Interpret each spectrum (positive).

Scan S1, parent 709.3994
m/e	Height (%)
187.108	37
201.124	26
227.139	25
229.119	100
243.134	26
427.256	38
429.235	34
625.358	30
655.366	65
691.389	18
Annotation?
Losses from the precursor: H2O to 691.389, 3 H2O to 655.366. No confident formula. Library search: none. Retention 2.0 min.

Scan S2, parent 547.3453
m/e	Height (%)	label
130.086	16	C6H12NO2+
187.108	50	C8H15N2O3+
201.124	55
229.119	100	C10H17N2O4+
243.134	24	C11H19N2O4+
305.219	17	C13H29N4O4+
319.235	50	C14H31N4O4+
387.225	11	C17H31N4O6+
429.235	15	C19H33N4O7+
547.346	94	C24H47N6O8+ (precursor)
Annotation?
[M+H]+ of C24H46N6O8; a weak lead is CC(=O)N(O)CCCCCNC(=O)CCC(=O)N(O)CCCCCNC(=O)CCC(=O)N(O)CCCCN or something close to it. Likely class: Fatty Acyls. Confidence 0.51. Retention 2.1 min.
Possible structures for C24H46N6O8 [M+H]+ (probability): CC(=O)N(O)CCCCN=C(O)CCC(=O)N(O)CCCCCN=C(O)CCC(=O)N(O)CCCCCN 0.09; NCCCCCN(O)C(=O)CCC(=O)NCCCCCN(O)C(=O)CCC(=O)NCCCCCN(O)C=O 0.06; CC(=O)N(O)CCCCCNC(=O)CCC(=O)N(O)CCCCCNC(=O)CCC(=O)N(O)CCCCN 0.03; none of these 0.82

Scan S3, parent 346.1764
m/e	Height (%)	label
120.081	42	C8H10N+
132.081	47	C9H10N+
187.108	66	C8H15N2O3+
201.124	50
201.139	100	C13H17N2+
215.103	49	C9H15N2O4+
229.134	42	C14H17N2O+
247.129	59
249.124	79	C13H17N2O3+
257.129	46	C15H17N2O2+
Which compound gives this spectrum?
Best ion formula, uncertain: C18H24N3O4+. This ion alone may not settle the call. Confidence 0.68. Retention 2.1 min.

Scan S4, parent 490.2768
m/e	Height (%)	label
232.119	20	C10H18NO5+
277.155	8
287.140	9
309.181	10	C16H25N2O4+
406.234	89	C21H32N3O5+
407.238	12
418.234	16	C22H32N3O5+
436.245	41	C22H34N3O6+
454.256	100	C22H36N3O7+
455.259	15
Identity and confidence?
Best ion formula, uncertain: C22H40N3O9+. A better scan would help confirm this. Confidence 0.70. Retention 2.1 min.

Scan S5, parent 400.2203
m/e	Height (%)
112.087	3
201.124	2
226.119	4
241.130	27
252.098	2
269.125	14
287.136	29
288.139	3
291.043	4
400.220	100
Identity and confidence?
By mass alone: 112.087 C5H10N3+. Tentative formulas, best first: C17H30N5O6+ 0.15. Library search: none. Retention 2.1 min.

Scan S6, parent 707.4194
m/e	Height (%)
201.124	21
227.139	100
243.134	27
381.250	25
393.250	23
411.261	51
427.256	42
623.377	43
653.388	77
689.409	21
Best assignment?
Losses from the precursor: H2O to 689.409, 3 H2O to 653.388. No confident formula. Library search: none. Retention 2.2 min.

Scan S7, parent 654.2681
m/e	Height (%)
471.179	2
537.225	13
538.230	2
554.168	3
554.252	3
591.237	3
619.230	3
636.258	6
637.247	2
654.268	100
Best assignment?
Losses from the precursor: H2O to 636.258, H2O + NH3 to 619.230. No confident formula. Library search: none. Retention 2.2 min.

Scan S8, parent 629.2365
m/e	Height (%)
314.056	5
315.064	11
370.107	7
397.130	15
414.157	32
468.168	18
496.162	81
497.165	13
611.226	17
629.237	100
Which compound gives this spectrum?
Losses from the precursor: H2O to 611.226. No confident formula. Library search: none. Retention 2.2 min.

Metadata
Organism: Streptomyces sp. BK340
Instrument: Q Exactive
Sample: medium: R2A; material: culture supernatant; strain: Streptomyces sp. BK340; extract: methanol-water (1:1); method: C18 reverse phase, positive mode, Q Exactive
Project: Populus trees 153 microbial isolates
